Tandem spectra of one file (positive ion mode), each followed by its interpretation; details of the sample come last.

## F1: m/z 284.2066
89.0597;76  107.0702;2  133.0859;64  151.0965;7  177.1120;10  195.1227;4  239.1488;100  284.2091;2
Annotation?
Tentatively 3,6,9,12,15-Pentaoxaheptadecan-1-ol, CCOCCOCCOCCOCCOCCO (C12H26O6, [M+NH4]+). Likely class: Organooxygen compounds. RT 0.6 min.
Possible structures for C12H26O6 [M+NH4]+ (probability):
- 3,6,9,12,15-Pentaoxaheptadecan-1-ol, CCOCCOCCOCCOCCOCCO: 0.55
- none of these: 0.45

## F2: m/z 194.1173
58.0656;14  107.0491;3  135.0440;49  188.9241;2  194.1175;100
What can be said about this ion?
Likely formula C11H16NO2 ([M]+, ion C11H16NO2+). RT 0.9 min.
Possible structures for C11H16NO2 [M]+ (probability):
- (4-carboxyphenyl)methyl-trimethylazanium, C[N+](C)(C)Cc1ccc(C(=O)O)cc1: 0.52
- (3-carboxyphenyl)methyl-trimethylazanium, C[N+](C)(C)Cc1cccc(C(=O)O)c1: 0.06
- none of these: 0.42

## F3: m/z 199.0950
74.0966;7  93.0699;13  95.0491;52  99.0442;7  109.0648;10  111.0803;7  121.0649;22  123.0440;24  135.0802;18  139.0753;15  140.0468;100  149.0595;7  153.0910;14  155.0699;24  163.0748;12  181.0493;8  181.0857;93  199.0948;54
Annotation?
Mass differences fit H2O to 181.0857, 2 H2O to 163.0748, CH2O2 + H2O to 135.0802. Small ions: 155.0699 C8H11O3+, 135.0802 C9H11O+, 123.0440 C7H7O2+, 121.0649 C8H9O+, 95.0491 C6H7O+. RT 1.0 min.

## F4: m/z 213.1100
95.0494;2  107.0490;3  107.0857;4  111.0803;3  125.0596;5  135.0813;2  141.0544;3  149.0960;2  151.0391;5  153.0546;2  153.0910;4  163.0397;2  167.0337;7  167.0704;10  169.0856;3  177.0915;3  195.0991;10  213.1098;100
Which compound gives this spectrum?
Ion formula probably C9H18NaO4+. This spectrum alone may not be enough to confirm it. RT 1.1 min.

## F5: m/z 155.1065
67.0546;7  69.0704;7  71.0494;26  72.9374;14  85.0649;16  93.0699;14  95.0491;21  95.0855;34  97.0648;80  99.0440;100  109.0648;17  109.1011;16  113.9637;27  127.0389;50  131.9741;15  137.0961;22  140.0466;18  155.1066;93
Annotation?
Assigned ions: 99.0440 C5H7O2+, 97.0648 C6H9O+, 95.0855 C7H11+. Likely formula C9H14O2 ([M+H]+, ion C9H15O2+). RT 1.3 min.

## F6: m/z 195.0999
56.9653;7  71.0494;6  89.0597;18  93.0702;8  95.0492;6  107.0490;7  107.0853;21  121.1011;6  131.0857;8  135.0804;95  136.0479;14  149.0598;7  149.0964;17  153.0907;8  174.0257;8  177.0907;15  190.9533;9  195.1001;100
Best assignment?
Small ions: 135.0804 C9H11O+, 131.0857 C10H11+, 107.0853 C8H11+, 107.0490 C7H7O+, 89.0597 C4H9O2+. RT 1.3 min.

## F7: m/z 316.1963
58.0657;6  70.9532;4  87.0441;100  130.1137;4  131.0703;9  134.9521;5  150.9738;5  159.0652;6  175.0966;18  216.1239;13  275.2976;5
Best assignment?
Ion formula probably C12H30NO8+. This ion alone may not settle the call. RT 1.3 min.

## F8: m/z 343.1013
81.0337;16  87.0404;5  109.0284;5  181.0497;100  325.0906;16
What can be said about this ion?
[M+H-H2O]+ of C15H20O10; a weak lead is COc1cc(C(=O)OCC2OC(O)C(O)C(O)C2O)cc(OC)c1O or something close to it. Likely class: Tannins. RT 1.4 min.
Possible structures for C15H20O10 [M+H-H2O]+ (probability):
- COc1cc(C(=O)OCC2OC(O)C(O)C(O)C2O)cc(OC)c1O: 0.64
- Benzoic acid + 1O, 2MeO, O-Hex, COc1cc(C(=O)OC2OC(CO)C(O)C(O)C2O)cc(OC)c1O: 0.04
- none of these: 0.32

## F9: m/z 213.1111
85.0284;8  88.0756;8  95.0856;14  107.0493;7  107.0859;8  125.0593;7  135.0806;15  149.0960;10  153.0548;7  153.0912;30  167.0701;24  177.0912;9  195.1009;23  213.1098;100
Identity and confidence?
Mass differences fit H2O to 195.1009, C2H6O to 167.0701, C2H4O2 to 153.0912, CH2O2 + H2O to 149.0960. Small ions: 153.0912 C9H13O2+, 149.0960 C10H13O+, 135.0806 C9H11O+, 95.0856 C7H11+, 88.0756 C4H10NO+. RT 1.4 min.

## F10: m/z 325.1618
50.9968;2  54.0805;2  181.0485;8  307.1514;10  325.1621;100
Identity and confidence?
Ion formula probably C15H26NaO6+. RT 1.5 min.

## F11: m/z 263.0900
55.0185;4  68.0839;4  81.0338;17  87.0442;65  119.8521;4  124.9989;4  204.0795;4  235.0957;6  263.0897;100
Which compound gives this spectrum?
Small ions: 87.0442 C4H7O2+, 81.0338 C5H5O+. RT 1.6 min.

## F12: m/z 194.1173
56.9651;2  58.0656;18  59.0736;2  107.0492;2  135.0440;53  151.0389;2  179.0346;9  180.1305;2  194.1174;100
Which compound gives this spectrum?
Likely formula C11H16NO2 ([M]+, ion C11H16NO2+). RT 1.6 min.
Possible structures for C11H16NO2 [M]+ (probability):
- (4-carboxyphenyl)methyl-trimethylazanium, C[N+](C)(C)Cc1ccc(C(=O)O)cc1: 0.51
- (3-carboxyphenyl)methyl-trimethylazanium, C[N+](C)(C)Cc1cccc(C(=O)O)c1: 0.06
- none of these: 0.43

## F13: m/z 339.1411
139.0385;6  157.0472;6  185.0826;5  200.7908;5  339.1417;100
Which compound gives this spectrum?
Ion formula probably C15H24NaO7+. RT 1.7 min.

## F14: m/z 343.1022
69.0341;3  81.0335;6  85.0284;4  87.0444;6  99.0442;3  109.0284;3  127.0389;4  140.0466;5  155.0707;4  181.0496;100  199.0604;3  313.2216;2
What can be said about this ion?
[M+H-H2O]+ of C15H20O10; a weak lead is COc1cc(C(=O)OCC2OC(O)C(O)C(O)C2O)cc(OC)c1O or something close to it. Likely class: Tannins. RT 2.0 min.
Possible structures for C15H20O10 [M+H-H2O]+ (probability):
- COc1cc(C(=O)OCC2OC(O)C(O)C(O)C2O)cc(OC)c1O: 0.58
- Benzoic acid + 1O, 2MeO, O-Hex, COc1cc(C(=O)OC2OC(CO)C(O)C(O)C2O)cc(OC)c1O: 0.05
- none of these: 0.37

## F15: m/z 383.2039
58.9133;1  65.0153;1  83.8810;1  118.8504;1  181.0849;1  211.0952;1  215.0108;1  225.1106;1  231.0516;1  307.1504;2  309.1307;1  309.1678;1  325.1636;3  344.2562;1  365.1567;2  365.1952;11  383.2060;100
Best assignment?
Ion formula probably C18H32NaO7+. RT 2.5 min.

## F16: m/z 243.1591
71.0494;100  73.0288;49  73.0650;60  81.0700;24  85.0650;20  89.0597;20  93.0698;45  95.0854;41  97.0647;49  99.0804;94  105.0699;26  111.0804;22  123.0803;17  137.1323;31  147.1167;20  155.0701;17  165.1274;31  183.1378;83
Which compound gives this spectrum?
Likely formula C13H22O4 ([M+H]+, ion C13H23O4+). RT 3.0 min.

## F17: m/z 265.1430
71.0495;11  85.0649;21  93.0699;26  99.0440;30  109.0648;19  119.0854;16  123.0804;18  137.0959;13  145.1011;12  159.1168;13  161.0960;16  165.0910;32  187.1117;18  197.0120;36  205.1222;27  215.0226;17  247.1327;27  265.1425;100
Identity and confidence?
The ion is C15H21O4+. This scan alone may not settle the call. RT 3.2 min.

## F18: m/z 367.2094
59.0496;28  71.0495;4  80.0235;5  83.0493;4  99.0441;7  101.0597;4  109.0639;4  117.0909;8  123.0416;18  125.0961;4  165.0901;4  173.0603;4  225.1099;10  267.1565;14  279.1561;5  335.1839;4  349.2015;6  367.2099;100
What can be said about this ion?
Mass differences fit CH4O to 335.1839. Small ions: 125.0961 C8H13O+, 117.0909 C6H13O2+, 101.0597 C5H9O2+, 99.0441 C5H7O2+, 59.0496 C3H7O+. RT 3.5 min.

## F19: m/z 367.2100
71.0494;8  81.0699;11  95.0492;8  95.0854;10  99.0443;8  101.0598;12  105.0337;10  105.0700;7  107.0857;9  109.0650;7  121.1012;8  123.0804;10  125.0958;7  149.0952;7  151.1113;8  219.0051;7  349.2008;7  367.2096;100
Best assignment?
Likely formula C20H30O6 ([M+H]+, ion C20H31O6+). This scan alone may not settle the call. RT 3.8 min.

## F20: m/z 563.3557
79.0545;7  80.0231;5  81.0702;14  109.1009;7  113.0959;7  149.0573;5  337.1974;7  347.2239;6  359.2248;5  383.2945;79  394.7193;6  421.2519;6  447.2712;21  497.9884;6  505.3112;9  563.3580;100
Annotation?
Ion formula probably C30H52NaO8+. This scan alone may not settle the call. RT 4.4 min.

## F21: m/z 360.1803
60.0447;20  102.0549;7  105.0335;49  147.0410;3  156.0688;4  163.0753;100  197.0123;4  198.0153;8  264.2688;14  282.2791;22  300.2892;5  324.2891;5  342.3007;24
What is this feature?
[M+NH4]+ of C20H22O5; a weak lead is Di(propylene glycol) dibenzoate, CC(COCC(C)OC(=O)c1ccccc1)OC(=O)c1ccccc1 or something close to it. Likely class: Benzene and substituted derivatives. RT 5.4 min.
Possible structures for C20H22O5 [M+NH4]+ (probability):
- Di(propylene glycol) dibenzoate, CC(COCC(C)OC(=O)c1ccccc1)OC(=O)c1ccccc1: 0.38
- 2-(2-benzoyloxypropoxy)propyl benzoate, CC(COC(=O)c1ccccc1)OCC(C)OC(=O)c1ccccc1: 0.15
- 3-(3-benzoyloxypropoxy)propyl benzoate, O=C(OCCCOCCCOC(=O)c1ccccc1)c1ccccc1: 0.12
- 2-(1-benzoyloxypropan-2-yloxy)propyl benzoate, CC(COC(=O)c1ccccc1)OC(C)COC(=O)c1ccccc1: 0.08
- none of these: 0.27

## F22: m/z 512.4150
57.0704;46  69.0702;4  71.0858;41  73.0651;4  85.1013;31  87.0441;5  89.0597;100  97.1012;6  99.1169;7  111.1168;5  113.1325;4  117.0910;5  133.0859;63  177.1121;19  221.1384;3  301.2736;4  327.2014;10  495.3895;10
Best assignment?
Fragments: 133.0859 C6H13O3+, 89.0597 C4H9O2+, 57.0704 C4H9+. [M+NH4]+ of C26H54O8; a weak lead is Dodecylheptaglycol, CCCCCCCCCCCCOCCOCCOCCOCCOCCOCCOCCO or something close to it. Likely class: Organooxygen compounds. RT 5.6 min.
Possible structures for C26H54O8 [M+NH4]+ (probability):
- Dodecylheptaglycol, CCCCCCCCCCCCOCCOCCOCCOCCOCCOCCOCCO: 0.54
- none of these: 0.46

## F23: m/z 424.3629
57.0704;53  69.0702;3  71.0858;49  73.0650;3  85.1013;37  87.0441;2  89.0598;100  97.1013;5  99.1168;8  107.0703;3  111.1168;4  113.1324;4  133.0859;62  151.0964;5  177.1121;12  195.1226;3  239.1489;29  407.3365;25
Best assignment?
[M+NH4]+ of C22H46O6; a weak lead is Laureth-5, CCCCCCCCCCCCOCCOCCOCCOCCOCCO or something close to it. Likely class: Organooxygen compounds. RT 5.6 min.
Possible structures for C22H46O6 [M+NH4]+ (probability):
- Laureth-5, CCCCCCCCCCCCOCCOCCOCCOCCOCCO: 0.69
- CCCCCC(C)CCCCCOCCOCCOCCOCCOCCO: 0.07
- CCCCCCCCC(C)CCOCCOCCOCCOCCOCCO: 0.06
- CCCCCCC(C)CCCCOCCOCCOCCOCCOCCO: 0.03
- none of these: 0.15

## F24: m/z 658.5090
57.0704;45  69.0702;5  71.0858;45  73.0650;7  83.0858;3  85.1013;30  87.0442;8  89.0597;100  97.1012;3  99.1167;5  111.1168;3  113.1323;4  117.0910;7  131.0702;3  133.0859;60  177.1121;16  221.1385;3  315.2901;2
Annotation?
[M+NH4]+ of C33H68O11; a weak lead is C13-Alcohol-10-ethoxylate, CCCCCCCCCCCCCOCCOCCOCCOCCOCCOCCOCCOCCOCCOCCO or something close to it. RT 5.7 min.
Possible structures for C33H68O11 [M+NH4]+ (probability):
- C13-Alcohol-10-ethoxylate, CCCCCCCCCCCCCOCCOCCOCCOCCOCCOCCOCCOCCOCCOCCO: 0.38
- CC(C)CCCCCCCCCCOCCOCCOCCOCCOCCOCCOCCOCCOCCOCCO: 0.04
- none of these: 0.58

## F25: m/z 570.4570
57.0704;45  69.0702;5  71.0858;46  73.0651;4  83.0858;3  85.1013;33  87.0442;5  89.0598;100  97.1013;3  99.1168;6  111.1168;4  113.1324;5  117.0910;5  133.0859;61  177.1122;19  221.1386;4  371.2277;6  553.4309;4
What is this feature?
[M+NH4]+ of C29H60O9; a weak lead is CCCCCCCCCCCCCOCCOCCOCCOCCOCCOCCOCCOCCO or something close to it. Likely class: Organooxygen compounds. RT 5.8 min.
Possible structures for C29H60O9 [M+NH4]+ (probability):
- CCCCCCCCCCCCCOCCOCCOCCOCCOCCOCCOCCOCCO: 0.41
- CC(C)CCCCCCCCCCOCCOCCOCCOCCOCCOCCOCCOCCO: 0.10
- none of these: 0.49

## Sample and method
Species: Homo sapiens
Instrument: Q Exactive
Extract: ethanol-water (1:1)
Method: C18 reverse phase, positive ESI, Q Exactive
Clinical group: Staphylococcus aureus device infection
Material: nasal cavity swab
Time: day 25
Treatment: bacteriophage therapy with antibiotics
Title: Bacteriophage
Accession: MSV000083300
